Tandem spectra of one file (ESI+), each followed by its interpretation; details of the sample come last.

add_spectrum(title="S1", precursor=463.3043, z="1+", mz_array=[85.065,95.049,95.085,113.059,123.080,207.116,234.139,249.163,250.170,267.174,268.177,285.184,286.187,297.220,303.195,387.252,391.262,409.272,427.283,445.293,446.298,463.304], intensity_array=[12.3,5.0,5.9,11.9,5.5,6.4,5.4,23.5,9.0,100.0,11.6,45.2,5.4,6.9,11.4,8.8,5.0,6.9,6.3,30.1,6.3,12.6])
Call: Likely formula C27H42O6 ([M+H]+, ion C27H43O6+). Class: Steroids and steroid derivatives. Elutes at 4.0 min.
Peak assignments: 463.304 = C27H43O6+ precursor | 445.293 = C27H41O5+ (loss of H2O) | 427.283 = C27H39O4+ (loss of 2 H2O) | 409.272 = C27H37O3+ (loss of 3 H2O) | 391.262 = C27H35O2+ (loss of H8O4) | 387.252 = C24H35O4+ (loss of C3H8O2) | 303.195 = C19H27O3+ (loss of C8H16O3) | 297.220 = C21H29O+ (loss of C6H14O5) | 285.184 = C19H25O2+ (loss of C8H18O4) | 249.163 = C19H21+ | 207.116 = C16H15+ | 123.080 = C8H11O+ | 113.059 = C6H9O2+ | 95.085 = C7H11+ | 95.049 = C6H7O+ | 85.065 = C5H9O+

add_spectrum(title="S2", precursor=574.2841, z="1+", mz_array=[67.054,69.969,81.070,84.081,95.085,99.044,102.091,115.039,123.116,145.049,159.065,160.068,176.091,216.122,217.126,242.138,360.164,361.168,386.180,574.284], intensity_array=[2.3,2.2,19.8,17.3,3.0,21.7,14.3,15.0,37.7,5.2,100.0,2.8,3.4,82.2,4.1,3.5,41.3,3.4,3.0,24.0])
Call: Tentative composition C27H44NO12+. Elutes at 4.0 min.
Peak assignments: 574.284 = C27H44NO12+ precursor | 360.164 = C16H26NO8+ | 216.122 = C10H18NO4+ | 159.065 = C7H11O4+ | 145.049 = C6H9O4+ | 123.116 = C9H15+ | 115.039 = C5H7O3+ | 102.091 = C5H12NO+ | 99.044 = C5H7O2+ | 84.081 = C5H10N+ | 81.070 = C6H9+

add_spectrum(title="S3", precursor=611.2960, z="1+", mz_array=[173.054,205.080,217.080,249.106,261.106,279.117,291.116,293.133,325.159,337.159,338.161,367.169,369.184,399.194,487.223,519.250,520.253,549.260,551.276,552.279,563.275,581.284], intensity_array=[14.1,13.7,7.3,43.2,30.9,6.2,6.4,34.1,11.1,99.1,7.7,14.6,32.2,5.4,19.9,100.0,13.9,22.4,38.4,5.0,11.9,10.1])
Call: Neutral losses: C2H4O2 to 551.276. Elutes at 4.0 min.

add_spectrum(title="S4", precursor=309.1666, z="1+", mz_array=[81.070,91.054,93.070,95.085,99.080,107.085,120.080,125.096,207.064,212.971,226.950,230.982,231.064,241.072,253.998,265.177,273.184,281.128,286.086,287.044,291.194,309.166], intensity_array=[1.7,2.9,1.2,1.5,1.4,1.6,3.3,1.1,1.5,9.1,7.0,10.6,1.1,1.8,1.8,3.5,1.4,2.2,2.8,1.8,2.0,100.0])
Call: Neutral losses: CO2 to 265.177. Fragments with one fitting formula: 125.096 C8H13O+, 120.080 C8H10N+, 107.085 C8H11+, 99.080 C6H11O+, 95.085 C7H11+, 93.070 C7H9+, 91.054 C7H7+, 81.070 C6H9+. Elutes at 4.0 min.

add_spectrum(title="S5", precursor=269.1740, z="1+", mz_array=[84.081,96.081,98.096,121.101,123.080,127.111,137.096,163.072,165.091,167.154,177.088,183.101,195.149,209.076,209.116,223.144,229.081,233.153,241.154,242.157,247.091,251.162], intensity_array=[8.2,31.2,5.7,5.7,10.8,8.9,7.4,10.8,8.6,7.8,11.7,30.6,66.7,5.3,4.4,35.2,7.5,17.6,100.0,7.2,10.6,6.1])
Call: The ion is C15H25O4+. A better scan would help confirm this. Some main peaks are unassigned, so the spectrum may be mixed. Elutes at 4.0 min.

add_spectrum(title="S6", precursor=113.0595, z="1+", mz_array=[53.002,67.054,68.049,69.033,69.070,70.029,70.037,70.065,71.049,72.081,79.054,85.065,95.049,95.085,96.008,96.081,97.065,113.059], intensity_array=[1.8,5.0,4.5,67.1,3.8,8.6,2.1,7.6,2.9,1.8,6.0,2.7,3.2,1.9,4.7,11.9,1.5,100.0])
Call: Fragments with one fitting formula: 79.054 C6H7+, 70.029 C3H4NO+, 69.070 C5H9+, 69.033 C4H5O+, 68.049 C4H6N+, 67.054 C5H7+. Elutes at 3.9 min.

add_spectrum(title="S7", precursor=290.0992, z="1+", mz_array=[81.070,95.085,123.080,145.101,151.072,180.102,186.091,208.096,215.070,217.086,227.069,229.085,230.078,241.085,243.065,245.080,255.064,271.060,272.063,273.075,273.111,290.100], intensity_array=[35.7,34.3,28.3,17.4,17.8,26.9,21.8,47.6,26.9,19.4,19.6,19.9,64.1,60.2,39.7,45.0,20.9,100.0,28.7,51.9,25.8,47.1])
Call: Tentative composition C13H17NNaO5+. A better scan would help confirm this. Elutes at 3.9 min.
Peak assignments: 290.100 = C13H17NNaO5+ precursor | 230.078 = C11H13NNaO3+ (loss of C2H4O2) | 217.086 = C13H13O3+ (loss of H4NNaO2) | 215.070 = C13H11O3+ (loss of H6NNaO2) | 208.096 = C11H14NO3+ (loss of C2H3NaO2) | 186.091 = C12H12NO+ (loss of CH5NaO4) | 180.102 = C10H14NO2+ (loss of C3H3NaO3) | 151.072 = C7H12NaO2+ (loss of C6H5NO3) | 145.101 = C11H13+ (loss of C2H4NNaO5) | 123.080 = C8H11O+ (loss of C5H6NNaO4) | 95.085 = C7H11+ (loss of C6H6NNaO5) | 81.070 = C6H9+

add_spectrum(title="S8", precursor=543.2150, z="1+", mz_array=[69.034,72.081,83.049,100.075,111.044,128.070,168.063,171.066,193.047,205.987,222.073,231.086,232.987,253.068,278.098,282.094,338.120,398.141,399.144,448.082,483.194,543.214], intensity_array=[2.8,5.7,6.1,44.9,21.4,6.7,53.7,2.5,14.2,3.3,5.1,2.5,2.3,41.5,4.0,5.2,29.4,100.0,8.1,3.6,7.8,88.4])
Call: Likely formula C22H36N2O12 ([M+Na]+, ion C22H36N2NaO12+). Another ion of the same compound would help confirm this. Elutes at 4.0 min.
Peak assignments: 543.214 = C22H36N2NaO12+ precursor | 483.194 = C20H32N2NaO10+ (loss of C2H4O2) | 398.141 = C16H25NNaO9+ (loss of C6H11NO3) | 338.120 = C14H21NNaO7+ | 282.094 = C11H17NNaO6+ | 253.068 = C10H14NaO6+ | 222.073 = C9H13NNaO4+ | 193.047 = C8H10NaO4+ | 168.063 = C6H11NNaO3+ | 128.070 = C6H10NO2+ | 111.044 = C6H7O2+ | 100.075 = C5H10NO+ | 83.049 = C5H7O+ | 72.081 = C4H10N+

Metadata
Sample origin: Alternaria
Acquired on: Q Exactive
Study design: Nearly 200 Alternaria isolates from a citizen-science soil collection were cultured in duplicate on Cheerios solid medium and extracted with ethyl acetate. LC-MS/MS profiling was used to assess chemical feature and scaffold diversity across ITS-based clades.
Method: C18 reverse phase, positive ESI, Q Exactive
Material: fungal culture extract
Extract: ethyl acetate
Time: 3 weeks
Project: Chemical and Genetic Fungal Diversity
Keywords: LCMS, ALTERNARIA
